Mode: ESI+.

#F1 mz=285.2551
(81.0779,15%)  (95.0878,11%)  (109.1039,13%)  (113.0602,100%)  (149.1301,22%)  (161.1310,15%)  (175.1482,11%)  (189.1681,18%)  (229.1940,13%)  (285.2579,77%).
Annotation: Best ion formula, uncertain: C21H33+. This scan alone may not settle the call. Much of the strong signal is not assigned to this ion. It comes off at 272 s.

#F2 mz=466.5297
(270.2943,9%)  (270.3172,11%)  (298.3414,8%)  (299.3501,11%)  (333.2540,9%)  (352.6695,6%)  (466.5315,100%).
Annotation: Best ion formula, uncertain: C32H68N+. This scan alone may not settle the call. It comes off at 579 s.

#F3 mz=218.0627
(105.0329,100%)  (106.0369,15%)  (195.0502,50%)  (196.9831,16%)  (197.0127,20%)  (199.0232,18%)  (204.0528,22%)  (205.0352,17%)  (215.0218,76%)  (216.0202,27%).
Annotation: Best ion formula, uncertain: C12H12NOS+. Much of the strong signal is not assigned to this ion. It comes off at 326 s.

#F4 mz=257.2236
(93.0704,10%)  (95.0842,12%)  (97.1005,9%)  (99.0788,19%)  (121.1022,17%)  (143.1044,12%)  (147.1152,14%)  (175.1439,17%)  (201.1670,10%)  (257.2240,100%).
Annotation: Best ion formula, uncertain: C19H29+. This scan alone may not settle the call. It comes off at 328 s.

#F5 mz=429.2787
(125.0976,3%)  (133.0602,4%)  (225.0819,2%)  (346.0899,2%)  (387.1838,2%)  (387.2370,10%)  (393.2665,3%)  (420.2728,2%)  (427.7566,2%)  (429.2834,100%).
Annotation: Best ion formula, uncertain: C21H42NaO7+. Another ion of the same compound would help confirm this. It comes off at 298 s.

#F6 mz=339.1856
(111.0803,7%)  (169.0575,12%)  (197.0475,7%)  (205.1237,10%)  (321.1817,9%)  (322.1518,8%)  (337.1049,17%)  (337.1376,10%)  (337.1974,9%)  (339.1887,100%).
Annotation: C15H28N2NaO5+; most likely C15H28N2O5 as [M+Na]+. No structure assigned. Class: Carboxylic acids and derivatives. Another ion of the same compound would help confirm this. Estimated probability 0.75. It comes off at 221 s.
Assigned peaks: 339.1887: C15H28N2NaO5+ (precursor); 321.1817: C15H26N2NaO4+ (loss of H2O); 205.1237: C13H17O2+; 169.0575: C5H10N2NaO3+; 111.0803: C7H11O+

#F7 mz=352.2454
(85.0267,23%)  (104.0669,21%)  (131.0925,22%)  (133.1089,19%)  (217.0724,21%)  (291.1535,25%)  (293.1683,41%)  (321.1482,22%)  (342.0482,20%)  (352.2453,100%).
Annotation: Best ion formula, uncertain: C20H34NO4+. This scan alone may not settle the call. It comes off at 265 s.

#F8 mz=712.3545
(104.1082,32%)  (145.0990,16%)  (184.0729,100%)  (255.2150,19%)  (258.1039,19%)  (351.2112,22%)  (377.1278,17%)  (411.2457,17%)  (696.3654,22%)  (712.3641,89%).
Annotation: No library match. Formula: undetermined. Small ions: 104.1082 C5H14NO+. It comes off at 227 s.

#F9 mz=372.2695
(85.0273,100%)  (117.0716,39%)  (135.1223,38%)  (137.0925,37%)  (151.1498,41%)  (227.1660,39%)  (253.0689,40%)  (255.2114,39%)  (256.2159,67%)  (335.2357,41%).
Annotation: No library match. Formula: undetermined. Small ions: 151.1498 C11H19+. It comes off at 268 s.

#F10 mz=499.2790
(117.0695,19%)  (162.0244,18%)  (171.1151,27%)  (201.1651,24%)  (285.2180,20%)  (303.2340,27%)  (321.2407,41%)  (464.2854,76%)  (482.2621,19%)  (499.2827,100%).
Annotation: C25H43N2O6S+; most likely C25H42N2O6S as [M+H]+. No structure assigned. This scan alone may not settle the call. Estimated probability 0.78. It comes off at 263 s.
Assigned peaks: 499.2827: C25H43N2O6S+ (precursor); 482.2621: C25H40NO6S+ (loss of NH3); 285.2180: C15H29N2O3+; 171.1151: C13H15+; 117.0695: C9H9+

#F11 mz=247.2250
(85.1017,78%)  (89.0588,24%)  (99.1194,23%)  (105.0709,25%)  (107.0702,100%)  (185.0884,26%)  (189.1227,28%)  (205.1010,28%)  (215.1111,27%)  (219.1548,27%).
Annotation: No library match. Ranked ion formulas (unconfirmed): C14H31O3+, score 0.27. Small ions: 89.0588 C4H9O2+, 85.1017 C6H13+. It comes off at 339 s.

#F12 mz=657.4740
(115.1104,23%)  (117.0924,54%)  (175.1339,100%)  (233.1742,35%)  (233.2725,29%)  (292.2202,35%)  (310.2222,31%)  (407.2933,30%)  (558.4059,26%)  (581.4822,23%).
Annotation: Likely PPG (11), CC(O)COC(C)COC(C)COC(C)COC(C)COC(C)COC(C)COC(C)COC(C)COC(C)COC(C)CO (C33H68O12, [M+H]+). This scan alone may not settle the call. Estimated probability 0.72. It comes off at 479 s.
Assigned peaks: 233.1742: C12H25O4+; 175.1339: C9H19O3+; 117.0924: C6H13O2+; 115.1104: C7H15O+
Ranked candidates for C33H68O12 [M+H]+: PPG (11), CC(O)COC(C)COC(C)COC(C)COC(C)COC(C)COC(C)COC(C)COC(C)COC(C)COC(C)CO: 0.72; something else: 0.28

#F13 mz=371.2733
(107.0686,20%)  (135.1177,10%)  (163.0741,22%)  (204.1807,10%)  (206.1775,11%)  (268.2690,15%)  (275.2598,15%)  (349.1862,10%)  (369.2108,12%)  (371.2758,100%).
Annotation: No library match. Formula: undetermined. Small ions: 135.1177 C10H15+, 107.0686 C4H11O3+. It comes off at 363 s.

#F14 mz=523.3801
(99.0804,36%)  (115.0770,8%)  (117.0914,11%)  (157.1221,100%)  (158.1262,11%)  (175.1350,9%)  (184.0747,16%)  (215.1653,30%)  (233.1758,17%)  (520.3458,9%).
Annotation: [M+H-H2O]+ of C27H56O10; a weak lead is PPG (9), CC(O)COC(C)COC(C)COC(C)COC(C)COC(C)COC(C)COC(C)COC(C)CO or something close to it. This scan alone may not settle the call. Estimated probability 0.54. It comes off at 340 s.
Assigned peaks: 233.1758: C12H25O4+; 215.1653: C12H23O3+; 175.1350: C9H19O3+; 157.1221: C9H17O2+; 117.0914: C6H13O2+; 115.0770: C6H11O2+; 99.0804: C6H11O+
Ranked candidates for C27H56O10 [M+H-H2O]+: PPG (9), CC(O)COC(C)COC(C)COC(C)COC(C)COC(C)COC(C)COC(C)COC(C)CO: 0.11; something else: 0.89

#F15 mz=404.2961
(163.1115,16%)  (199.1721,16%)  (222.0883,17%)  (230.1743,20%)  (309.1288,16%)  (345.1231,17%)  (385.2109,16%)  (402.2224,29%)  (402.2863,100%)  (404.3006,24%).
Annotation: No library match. Formula: undetermined. It comes off at 243 s.

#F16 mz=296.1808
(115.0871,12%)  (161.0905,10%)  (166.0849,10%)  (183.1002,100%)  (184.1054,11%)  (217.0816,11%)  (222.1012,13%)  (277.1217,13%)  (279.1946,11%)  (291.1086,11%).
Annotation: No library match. Formula: undetermined. Small ions: 161.0905 C6H13N2O3+, 115.0871 C5H11N2O+. It comes off at 91 s.

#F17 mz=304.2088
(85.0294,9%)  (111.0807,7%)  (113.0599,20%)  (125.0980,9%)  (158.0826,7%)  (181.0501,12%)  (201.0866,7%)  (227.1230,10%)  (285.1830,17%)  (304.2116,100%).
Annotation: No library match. Formula: undetermined. Small ions: 125.0980 C8H13O+, 85.0294 C4H5O2+. It comes off at 173 s.

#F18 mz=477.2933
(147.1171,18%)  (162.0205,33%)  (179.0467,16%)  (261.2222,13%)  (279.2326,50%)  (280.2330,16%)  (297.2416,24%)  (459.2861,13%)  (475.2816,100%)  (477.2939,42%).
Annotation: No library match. Ranked ion formulas (unconfirmed): C26H41N2O6+, score 0.69. Under C26H41N2O6+: assigned ions: 459.2861 C26H39N2O5+, 297.2416 C18H33O3+, 279.2326 C18H31O2+, 261.2222 C18H29O+, 179.0467 C8H7N2O3+, 147.1171 C11H15+. Mass differences fit H2O to 459.2861. It comes off at 256 s.

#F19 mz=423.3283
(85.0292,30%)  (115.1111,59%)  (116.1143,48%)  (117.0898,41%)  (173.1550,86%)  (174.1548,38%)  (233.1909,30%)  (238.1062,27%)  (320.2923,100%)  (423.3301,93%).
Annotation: Ion formula C22H47O7+; adduct and structure open. This scan alone may not settle the call. It comes off at 339 s.

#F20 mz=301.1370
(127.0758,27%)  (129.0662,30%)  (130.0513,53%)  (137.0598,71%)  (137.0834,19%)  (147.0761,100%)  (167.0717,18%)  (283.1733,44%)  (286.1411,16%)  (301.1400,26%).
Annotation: Best ion formula, uncertain: C13H21N2O6+. This scan alone may not settle the call. Estimated probability 0.73. It comes off at 129 s.
Assigned peaks: 301.1400: C13H21N2O6+ (precursor); 167.0717: C9H11O3+; 147.0761: C5H11N2O3+; 137.0598: C8H9O2+; 130.0513: C5H8NO3+; 129.0662: C5H9N2O2+; 127.0758: C7H11O2+

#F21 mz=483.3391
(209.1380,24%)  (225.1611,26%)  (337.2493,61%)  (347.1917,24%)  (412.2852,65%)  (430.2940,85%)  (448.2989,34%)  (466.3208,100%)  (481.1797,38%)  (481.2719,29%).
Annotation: Best ion formula, uncertain: C26H47N2O6+. Another ion of the same compound would help confirm this. Estimated probability 0.76. It comes off at 255 s.
Assigned peaks: 466.3208: C26H44NO6+ (loss of NH3); 430.2940: C26H40NO4+ (loss of 2 H2O + NH3); 412.2852: C26H38NO3+ (loss of H9NO3); 225.1611: C12H21N2O2+; 209.1380: C9H21O5+

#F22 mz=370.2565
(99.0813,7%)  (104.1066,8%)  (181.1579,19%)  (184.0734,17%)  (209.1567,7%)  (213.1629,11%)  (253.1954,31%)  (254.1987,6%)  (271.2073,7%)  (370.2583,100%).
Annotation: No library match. Formula: undetermined. Small ions: 104.1066 C5H14NO+. It comes off at 240 s.

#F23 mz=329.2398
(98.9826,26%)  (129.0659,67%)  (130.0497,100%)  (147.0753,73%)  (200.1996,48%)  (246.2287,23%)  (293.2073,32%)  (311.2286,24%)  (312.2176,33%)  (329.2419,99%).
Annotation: Best ion formula, uncertain: C17H33N2O4+. Estimated probability 0.58. It comes off at 298 s.
Assigned peaks: 329.2419: C17H33N2O4+ (precursor); 312.2176: C17H30NO4+ (loss of NH3); 200.1996: C12H26NO+; 147.0753: C5H11N2O3+; 130.0497: C5H8NO3+; 129.0659: C5H9N2O2+
Ranked candidates for C17H32N2O4 [M+H]+: 5-amino-2-(dodecanoylamino)-5-oxopentanoic acid, CCCCCCCCCCCC(=O)NC(CCC(N)=O)C(=O)O: 0.30; 5-amino-4-(dodecanoylamino)-5-oxopentanoic acid, CCCCCCCCCCCC(=O)NC(CCC(=O)O)C(N)=O: 0.05; something else: 0.65

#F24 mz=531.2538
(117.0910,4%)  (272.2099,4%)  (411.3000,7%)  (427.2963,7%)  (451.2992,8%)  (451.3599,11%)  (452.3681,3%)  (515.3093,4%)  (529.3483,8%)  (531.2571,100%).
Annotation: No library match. Formula: undetermined. Mass differences fit SO3 to 451.2992. It comes off at 376 s.

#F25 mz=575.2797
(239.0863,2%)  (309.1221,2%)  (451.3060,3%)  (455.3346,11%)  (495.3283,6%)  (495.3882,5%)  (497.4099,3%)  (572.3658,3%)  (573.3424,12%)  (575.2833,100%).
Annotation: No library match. Formula: undetermined. Mass differences fit SO3 to 495.3283. It comes off at 378 s.

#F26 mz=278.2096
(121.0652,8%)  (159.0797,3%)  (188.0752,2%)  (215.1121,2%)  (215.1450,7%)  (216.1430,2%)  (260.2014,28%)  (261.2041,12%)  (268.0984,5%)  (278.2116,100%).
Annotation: Tentatively Venlafaxine, COc1ccc(C(CN(C)C)C2(O)CCCCC2)cc1 (C17H27NO2, [M+H]+). Estimated probability 0.57. It comes off at 191 s.
Assigned peaks: 278.2116: C17H28NO2+ (precursor); 260.2014: C17H26NO+ (loss of H2O); 215.1450: C15H19O+ (loss of C2H9NO); 121.0652: C8H9O+
Ranked candidates for C17H27NO2 [M+H]+: Venlafaxine, COc1ccc(C(CN(C)C)C2(O)CCCCC2)cc1: 0.57; COc1cccc(C2(O)CCCCC2CCN(C)C)c1: 0.33; something else: 0.10

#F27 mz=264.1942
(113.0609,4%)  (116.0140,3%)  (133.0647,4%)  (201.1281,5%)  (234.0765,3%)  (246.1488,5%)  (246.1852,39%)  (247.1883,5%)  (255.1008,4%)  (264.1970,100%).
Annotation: C16H26NO2+; most likely C16H25NO2 as [M+H]+. No structure assigned. Estimated probability 0.77. It comes off at 154 s.
Assigned peaks: 264.1970: C16H26NO2+ (precursor); 246.1852: C16H24NO+ (loss of H2O); 201.1281: C14H17O+ (loss of C2H9NO); 133.0647: C9H9O+; 113.0609: C6H9O2+

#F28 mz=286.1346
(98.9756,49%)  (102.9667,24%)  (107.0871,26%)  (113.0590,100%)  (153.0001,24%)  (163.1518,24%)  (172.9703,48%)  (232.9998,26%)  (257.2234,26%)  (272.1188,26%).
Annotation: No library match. Formula: undetermined. Small ions: 107.0871 C8H11+. It comes off at 329 s.

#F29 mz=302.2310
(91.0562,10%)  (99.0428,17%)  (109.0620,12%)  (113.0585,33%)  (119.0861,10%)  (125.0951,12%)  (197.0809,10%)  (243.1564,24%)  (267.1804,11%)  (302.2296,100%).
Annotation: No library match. Ranked ion formulas (unconfirmed): C16H32NO4+, score 0.34. Mass differences fit C3H9N to 243.1564. It comes off at 233 s.

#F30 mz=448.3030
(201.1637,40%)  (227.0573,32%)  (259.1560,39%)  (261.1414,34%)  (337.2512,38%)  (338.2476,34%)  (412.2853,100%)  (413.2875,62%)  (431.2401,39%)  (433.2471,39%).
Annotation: Best ion formula, uncertain: C26H42NO5+. This scan alone may not settle the call. Much of the strong signal is not assigned to this ion. It comes off at 251 s.

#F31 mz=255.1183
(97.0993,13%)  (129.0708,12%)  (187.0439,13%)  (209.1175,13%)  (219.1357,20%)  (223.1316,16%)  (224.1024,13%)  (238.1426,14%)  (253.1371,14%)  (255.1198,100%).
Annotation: Best ion formula, uncertain: C11H20NaO5+. Another ion of the same compound would help confirm this. It comes off at 183 s.

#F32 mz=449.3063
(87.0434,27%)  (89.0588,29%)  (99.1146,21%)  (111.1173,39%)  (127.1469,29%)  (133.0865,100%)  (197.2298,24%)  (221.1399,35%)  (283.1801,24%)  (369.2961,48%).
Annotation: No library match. Formula: undetermined. Small ions: 127.1469 C9H19+, 111.1173 C8H15+, 89.0588 C4H9O2+, 87.0434 C4H7O2+. It comes off at 430 s.

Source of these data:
Organism: Homo sapiens
Instrument: maXis
Preparation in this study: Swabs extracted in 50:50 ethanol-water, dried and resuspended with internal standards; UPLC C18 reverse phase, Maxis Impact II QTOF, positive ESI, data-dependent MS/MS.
Time: Week 4
Clinical group: healthy
Method: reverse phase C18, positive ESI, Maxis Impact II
Material: skin swab, armpit
Study: Lululemon clothes study
Keywords: clothes, beauty
Accession: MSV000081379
